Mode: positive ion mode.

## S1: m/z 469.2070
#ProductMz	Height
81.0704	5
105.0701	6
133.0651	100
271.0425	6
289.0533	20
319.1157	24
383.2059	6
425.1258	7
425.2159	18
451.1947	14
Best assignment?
Low-mass fragments fit 105.0701 C8H9+, 81.0704 C6H9+. Formula: undetermined. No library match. RT 10.3 min.

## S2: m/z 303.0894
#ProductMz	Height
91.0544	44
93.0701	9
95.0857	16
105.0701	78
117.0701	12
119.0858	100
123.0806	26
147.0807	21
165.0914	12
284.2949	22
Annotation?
Ion formula probably C16H15O6+. RT 10.3 min.
Annotated peaks: 91.0544 C7H7+; 93.0701 C7H9+; 105.0701 C8H9+; 117.0701 C9H9+; 119.0858 C9H11+; 123.0806 C8H11O+; 147.0807 C10H11O+

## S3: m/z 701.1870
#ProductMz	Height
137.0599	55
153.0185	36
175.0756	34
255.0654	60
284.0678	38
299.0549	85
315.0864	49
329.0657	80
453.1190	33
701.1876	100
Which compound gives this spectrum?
Ion C37H33O14+, likely [M+H]+ of C37H32O14; structure open. A better scan would help confirm this. RT 10.5 min.
Annotated peaks: 137.0599 C8H9O2+; 153.0185 C7H5O4+; 175.0756 C11H11O2+; 255.0654 C15H11O4+; 284.0678 C16H12O5+•; 299.0549 C16H11O6+; 315.0864 C17H15O6+; 329.0657 C17H13O7+; 453.1190 C24H21O9+; 701.1876 C37H33O14+ (precursor)

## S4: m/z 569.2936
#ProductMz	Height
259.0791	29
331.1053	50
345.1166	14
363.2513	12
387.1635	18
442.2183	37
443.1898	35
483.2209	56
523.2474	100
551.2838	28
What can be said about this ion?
Ion formula probably C27H46NaO11+. This ion alone may not settle the call. RT 10.5 min.
Annotated peaks: 259.0791 C9H16NaO7+; 345.1166 C13H22NaO9+; 363.2513 C20H36NaO4+; 387.1635 C16H28NaO9+; 443.1898 C19H32NaO10+; 483.2209 C22H36NaO10+ (loss of C5H10O); 551.2838 C27H44NaO10+ (loss of H2O)

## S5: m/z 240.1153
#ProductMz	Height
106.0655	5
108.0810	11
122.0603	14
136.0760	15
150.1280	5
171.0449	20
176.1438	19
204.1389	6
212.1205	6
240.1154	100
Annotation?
Ion formula probably C13H19ClNO+. RT 10.5 min.
Annotated peaks: 106.0655 C7H8N+; 108.0810 C7H10N+; 122.0603 C7H8NO+; 136.0760 C8H10NO+; 150.1280 C10H16N+ (loss of C3H3ClO); 171.0449 C8H10ClNO+•; 176.1438 C12H18N+ (loss of CHClO); 204.1389 C13H18NO+ (loss of HCl); 212.1205 C12H19ClN+ (loss of CO); 240.1154 C13H19ClNO+ (precursor)

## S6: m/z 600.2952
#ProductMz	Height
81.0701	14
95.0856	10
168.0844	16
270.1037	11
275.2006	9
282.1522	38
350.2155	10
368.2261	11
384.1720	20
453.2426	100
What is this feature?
Low-mass fragments fit 95.0856 C7H11+, 81.0701 C6H9+. Formula candidates: C28H46N3O9S+ 0.25. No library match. RT 10.5 min.

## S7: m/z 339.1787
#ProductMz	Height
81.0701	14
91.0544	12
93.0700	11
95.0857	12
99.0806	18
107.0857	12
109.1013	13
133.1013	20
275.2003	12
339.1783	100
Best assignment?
Low-mass fragments fit 133.1013 C10H13+, 109.1013 C8H13+, 107.0857 C8H11+, 99.0806 C6H11O+, 95.0857 C7H11+, 93.0700 C7H9+, 91.0544 C7H7+, 81.0701 C6H9+. Commonly read as 91.0544 (benzyl or tropylium), though other structures fit. Formula: undetermined. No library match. RT 10.6 min.

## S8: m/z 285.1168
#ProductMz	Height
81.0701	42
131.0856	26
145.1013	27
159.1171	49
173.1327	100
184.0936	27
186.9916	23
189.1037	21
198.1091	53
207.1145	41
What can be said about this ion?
Low-mass fragments fit 173.1327 C13H17+, 159.1171 C12H15+, 145.1013 C11H13+, 131.0856 C10H11+, 81.0701 C6H9+. Formula: undetermined. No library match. RT 10.8 min.

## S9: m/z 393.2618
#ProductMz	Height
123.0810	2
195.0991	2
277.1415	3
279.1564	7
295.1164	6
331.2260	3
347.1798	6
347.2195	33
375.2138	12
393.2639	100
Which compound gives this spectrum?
Neutral losses: C2H6O to 347.2195. Low-mass fragments fit 123.0810 C8H11O+. Formula: undetermined. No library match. RT 11.0 min.

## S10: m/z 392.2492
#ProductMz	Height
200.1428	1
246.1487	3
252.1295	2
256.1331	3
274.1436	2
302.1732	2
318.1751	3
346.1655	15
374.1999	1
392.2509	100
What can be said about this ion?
Ion formula probably C21H36NaO5+. What was isolated is the M+1 isotope of that ion. RT 11.2 min.

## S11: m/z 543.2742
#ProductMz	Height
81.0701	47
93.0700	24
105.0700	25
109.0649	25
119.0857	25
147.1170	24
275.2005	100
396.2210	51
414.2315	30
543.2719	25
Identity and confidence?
Neutral losses: C5H7NO3 to 414.2315. Formula candidates: C26H43N2O8S+ 0.70. If C26H43N2O8S+: main product ions: 414.2315 C21H36NO5S+, 396.2210 C21H34NO4S+, 275.2005 C18H27O2+, 147.1170 C11H15+, 119.0857 C9H11+, 109.0649 C7H9O+, 105.0700 C8H9+, 93.0700 C7H9+, 81.0701 C6H9+. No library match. RT 11.2 min.

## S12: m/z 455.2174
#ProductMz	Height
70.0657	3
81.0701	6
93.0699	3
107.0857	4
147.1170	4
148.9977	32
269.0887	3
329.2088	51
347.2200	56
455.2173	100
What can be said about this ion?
Low-mass fragments fit 147.1170 C11H15+, 107.0857 C8H11+, 93.0699 C7H9+, 81.0701 C6H9+, 70.0657 C4H8N+. Formula candidates: C21H37NaO7P+ 0.20. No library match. RT 11.5 min.

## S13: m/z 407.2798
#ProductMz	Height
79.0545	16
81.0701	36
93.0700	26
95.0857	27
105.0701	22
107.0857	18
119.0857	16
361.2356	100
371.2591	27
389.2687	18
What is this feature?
Ion formula C24H39O5+; adduct and structure open. RT 11.5 min.
Annotated peaks: 79.0545 C6H7+; 81.0701 C6H9+; 93.0700 C7H9+; 95.0857 C7H11+; 105.0701 C8H9+; 107.0857 C8H11+; 119.0857 C9H11+; 371.2591 C24H35O3+ (loss of 2 H2O); 389.2687 C24H37O4+ (loss of H2O)

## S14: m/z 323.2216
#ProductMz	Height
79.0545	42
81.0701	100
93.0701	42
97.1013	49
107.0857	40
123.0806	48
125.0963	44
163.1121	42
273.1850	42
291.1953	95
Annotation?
A weak lead: FA 18:4;O2 methyl ester, C19H30O4, [M+H]+. RT 11.5 min.
Annotated peaks: 79.0545 C6H7+; 81.0701 C6H9+; 93.0701 C7H9+; 97.1013 C7H13+; 107.0857 C8H11+; 123.0806 C8H11O+; 125.0963 C8H13O+; 163.1121 C11H15O+; 273.1850 C18H25O2+ (loss of CH6O2); 291.1953 C18H27O3+ (loss of CH4O)

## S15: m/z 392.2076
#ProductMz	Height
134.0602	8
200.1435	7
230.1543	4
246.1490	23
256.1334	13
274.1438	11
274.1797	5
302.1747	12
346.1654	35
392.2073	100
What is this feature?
Neutral losses: C2H6O to 346.1654, C6H10O4 to 246.1490, C6H10O5 to 230.1543. Formula candidates: C21H30NO6+ 0.82. If C21H30NO6+: peaks explained: 346.1654 C19H24NO5+, 302.1747 C18H24NO3+, 274.1797 C17H24NO2+, 274.1438 C16H20NO3+, 256.1334 C16H18NO2+, 246.1490 C15H20NO2+, 230.1543 C15H20NO+, 200.1435 C14H18N+. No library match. RT 11.6 min.

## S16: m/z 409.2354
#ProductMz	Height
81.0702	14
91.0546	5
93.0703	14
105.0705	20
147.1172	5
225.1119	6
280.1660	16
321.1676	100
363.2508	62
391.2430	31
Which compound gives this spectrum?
Ion formula probably C24H34NaO4+. This ion alone may not settle the call. RT 11.7 min.

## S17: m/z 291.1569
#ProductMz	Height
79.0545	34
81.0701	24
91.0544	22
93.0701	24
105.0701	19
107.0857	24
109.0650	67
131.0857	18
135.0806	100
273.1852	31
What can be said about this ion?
Ion formula probably C15H24NaO4+. RT 11.7 min.
Annotated peaks: 79.0545 C6H7+; 81.0701 C6H9+; 91.0544 C7H7+; 93.0701 C7H9+; 105.0701 C8H9+; 107.0857 C8H11+; 109.0650 C7H9O+; 131.0857 C10H11+; 135.0806 C9H11O+

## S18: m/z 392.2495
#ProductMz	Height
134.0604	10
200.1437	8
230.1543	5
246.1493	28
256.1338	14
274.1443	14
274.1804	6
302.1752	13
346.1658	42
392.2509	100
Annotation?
Formula: undetermined. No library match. RT 11.8 min.

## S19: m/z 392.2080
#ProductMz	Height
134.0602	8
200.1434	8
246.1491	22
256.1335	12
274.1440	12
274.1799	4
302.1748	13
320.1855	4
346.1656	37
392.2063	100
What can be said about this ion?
Neutral losses: C2H6O to 346.1656, C6H10O4 to 246.1491. Formula candidates: C21H30NO6+ 0.58. If C21H30NO6+: main product ions: 346.1656 C19H24NO5+, 320.1855 C18H26NO4+, 302.1748 C18H24NO3+, 274.1799 C17H24NO2+, 274.1440 C16H20NO3+, 256.1335 C16H18NO2+, 246.1491 C15H20NO2+, 200.1434 C14H18N+. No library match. RT 12.0 min.

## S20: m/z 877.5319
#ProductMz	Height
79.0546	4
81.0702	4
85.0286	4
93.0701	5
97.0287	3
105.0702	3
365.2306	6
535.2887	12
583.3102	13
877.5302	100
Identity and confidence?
Low-mass fragments fit 105.0702 C8H9+, 97.0287 C5H5O2+, 93.0701 C7H9+, 85.0286 C4H5O2+, 81.0702 C6H9+, 79.0546 C6H7+. Formula: undetermined. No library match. RT 12.0 min.

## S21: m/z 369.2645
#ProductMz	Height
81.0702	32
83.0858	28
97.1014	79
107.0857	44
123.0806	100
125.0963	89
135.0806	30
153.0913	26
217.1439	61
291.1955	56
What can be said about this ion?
Ion C21H37O5+, likely [M+H]+ of C21H36O5; structure open. RT 12.0 min.
Annotated peaks: 81.0702 C6H9+; 83.0858 C6H11+; 97.1014 C7H13+; 107.0857 C8H11+; 123.0806 C8H11O+; 125.0963 C8H13O+; 135.0806 C9H11O+; 153.0913 C9H13O2+; 217.1439 C11H21O4+; 291.1955 C18H27O3+ (loss of C3H10O2)

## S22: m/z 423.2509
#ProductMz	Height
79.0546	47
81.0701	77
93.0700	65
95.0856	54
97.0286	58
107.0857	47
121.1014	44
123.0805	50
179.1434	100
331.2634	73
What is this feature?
Low-mass fragments fit 123.0805 C8H11O+, 121.1014 C9H13+, 107.0857 C8H11+, 97.0286 C5H5O2+, 95.0856 C7H11+, 93.0700 C7H9+, 81.0701 C6H9+, 79.0546 C6H7+. Formula: undetermined. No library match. RT 12.2 min.

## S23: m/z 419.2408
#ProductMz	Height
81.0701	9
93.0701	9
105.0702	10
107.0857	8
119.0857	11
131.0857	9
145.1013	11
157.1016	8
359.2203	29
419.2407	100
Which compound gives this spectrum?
Ion formula probably C22H36NaO6+. Likely class: Prenol lipids. RT 12.3 min.
Annotated peaks: 81.0701 C6H9+; 93.0701 C7H9+; 105.0702 C8H9+; 107.0857 C8H11+; 119.0857 C9H11+; 131.0857 C10H11+; 145.1013 C11H13+; 157.1016 C12H13+; 359.2203 C20H32NaO4+ (loss of C2H4O2); 419.2407 C22H36NaO6+ (precursor)

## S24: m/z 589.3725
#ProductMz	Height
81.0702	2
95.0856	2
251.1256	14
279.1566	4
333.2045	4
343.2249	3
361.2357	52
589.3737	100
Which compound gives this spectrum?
Ion formula probably C32H54NaO8+. RT 12.6 min.
Annotated peaks: 81.0702 C6H9+; 251.1256 C12H20NaO4+; 279.1566 C14H24NaO4+; 333.2045 C18H30NaO4+; 343.2249 C20H32NaO3+; 361.2357 C20H34NaO4+; 589.3737 C32H54NaO8+ (precursor)
Possible structures for C32H54O8 [M+Na]+ (probability): C=CCCCCCCCC(=O)OCC(=O)OC(CC=CCCCCCCCC(=O)OCC(=O)O)CCCCCC, p=0.11; not listed, p=0.89

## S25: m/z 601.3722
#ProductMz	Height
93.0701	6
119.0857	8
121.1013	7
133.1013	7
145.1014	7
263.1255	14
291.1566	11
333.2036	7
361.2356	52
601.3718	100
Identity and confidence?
Formula candidates: C33H54NaO8+ 0.50. The first would be C33H54O8 as [M+Na]+. If C33H54NaO8+: assigned ions: 361.2356 C20H34NaO4+, 333.2036 C18H30NaO4+, 291.1566 C15H24NaO4+, 263.1255 C13H20NaO4+, 145.1014 C11H13+, 133.1013 C10H13+, 121.1013 C9H13+, 119.0857 C9H11+, 93.0701 C7H9+. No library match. RT 12.7 min.

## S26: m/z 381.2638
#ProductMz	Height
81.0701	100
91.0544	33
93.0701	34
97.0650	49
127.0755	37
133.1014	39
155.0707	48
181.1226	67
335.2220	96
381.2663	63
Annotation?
Ion C22H37O5+, likely [M+H]+ of C22H36O5; structure open. RT 12.7 min.
Annotated peaks: 81.0701 C6H9+; 91.0544 C7H7+; 93.0701 C7H9+; 97.0650 C6H9O+; 127.0755 C7H11O2+; 133.1014 C10H13+; 155.0707 C8H11O3+; 181.1226 C11H17O2+; 335.2220 C20H31O4+ (loss of C2H6O); 381.2663 C22H37O5+ (precursor)

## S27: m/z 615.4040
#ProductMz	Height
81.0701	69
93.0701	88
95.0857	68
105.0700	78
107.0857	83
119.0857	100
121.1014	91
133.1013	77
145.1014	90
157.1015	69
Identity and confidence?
Ion formula probably C40H55O5+. RT 12.8 min.
Annotated peaks: 81.0701 C6H9+; 93.0701 C7H9+; 95.0857 C7H11+; 105.0700 C8H9+; 107.0857 C8H11+; 119.0857 C9H11+; 121.1014 C9H13+; 133.1013 C10H13+; 145.1014 C11H13+; 157.1015 C12H13+

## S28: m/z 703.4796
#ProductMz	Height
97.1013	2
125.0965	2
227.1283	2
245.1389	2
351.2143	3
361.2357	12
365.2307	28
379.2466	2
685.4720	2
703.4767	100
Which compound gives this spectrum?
Low-mass fragments fit 125.0965 C8H13O+, 97.1013 C7H13+. Formula: undetermined. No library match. RT 12.8 min.

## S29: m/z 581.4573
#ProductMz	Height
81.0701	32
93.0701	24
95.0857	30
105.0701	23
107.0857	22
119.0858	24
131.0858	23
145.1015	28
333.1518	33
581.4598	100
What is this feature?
Ion formula C38H61O4+; adduct and structure open. RT 12.9 min.
Annotated peaks: 81.0701 C6H9+; 93.0701 C7H9+; 95.0857 C7H11+; 105.0701 C8H9+; 107.0857 C8H11+; 119.0858 C9H11+; 131.0858 C10H11+; 145.1015 C11H13+; 581.4598 C38H61O4+ (precursor)

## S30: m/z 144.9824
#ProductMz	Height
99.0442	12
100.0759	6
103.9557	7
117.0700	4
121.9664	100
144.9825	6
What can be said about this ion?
Formula: undetermined. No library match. RT 13.1 min.

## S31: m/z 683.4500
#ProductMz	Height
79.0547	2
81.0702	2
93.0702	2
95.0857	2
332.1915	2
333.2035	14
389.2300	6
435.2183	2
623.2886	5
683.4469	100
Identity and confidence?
Ion formula probably C39H64NaO8+. RT 13.3 min.
Annotated peaks: 79.0547 C6H7+; 81.0702 C6H9+; 93.0702 C7H9+; 95.0857 C7H11+; 333.2035 C18H30NaO4+; 389.2300 C21H34NaO5+; 683.4469 C39H64NaO8+ (precursor)

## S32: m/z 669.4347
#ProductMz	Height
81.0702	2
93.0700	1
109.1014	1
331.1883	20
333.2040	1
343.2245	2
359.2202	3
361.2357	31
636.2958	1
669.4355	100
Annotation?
Ion C38H62NaO8+, likely [M+Na]+ of C38H62O8; structure open. RT 13.4 min.
Annotated peaks: 81.0702 C6H9+; 93.0700 C7H9+; 109.1014 C8H13+; 331.1883 C18H28NaO4+; 333.2040 C18H30NaO4+; 343.2245 C20H32NaO3+; 359.2202 C20H32NaO4+; 361.2357 C20H34NaO4+; 669.4355 C38H62NaO8+ (precursor)

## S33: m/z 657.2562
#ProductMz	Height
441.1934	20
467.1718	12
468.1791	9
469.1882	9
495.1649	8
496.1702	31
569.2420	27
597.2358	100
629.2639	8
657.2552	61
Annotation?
Ion C35H37N4O9+, likely [M+H]+ of C35H36N4O9; structure open. Likely class: Tetrapyrroles and derivatives. RT 13.5 min.
Annotated peaks: 441.1934 C26H25N4O3+; 496.1702 C25H26N3O8+; 597.2358 C33H33N4O7+ (loss of C2H4O2); 629.2639 C34H37N4O8+ (loss of CO); 657.2552 C35H37N4O9+ (precursor)

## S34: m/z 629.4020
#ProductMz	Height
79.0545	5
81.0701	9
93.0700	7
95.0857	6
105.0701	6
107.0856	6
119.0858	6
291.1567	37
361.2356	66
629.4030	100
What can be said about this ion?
Low-mass fragments fit 119.0858 C9H11+, 107.0856 C8H11+, 105.0701 C8H9+, 95.0857 C7H11+, 93.0700 C7H9+, 81.0701 C6H9+, 79.0545 C6H7+. Formula candidates: C35H58NaO8+ 0.24. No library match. RT 13.7 min.

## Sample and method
Species named by the depositors: Solanum lycopersicum
MS platform: Q Exactive
Sample metadata: method: Scherzo column, positive ESI, Q Exactive; material: soil; extract: methanol-water (1:1)
Title: Tomato Endophyte Positive Mode
Keywords: Tomato, Endophyte
MassIVE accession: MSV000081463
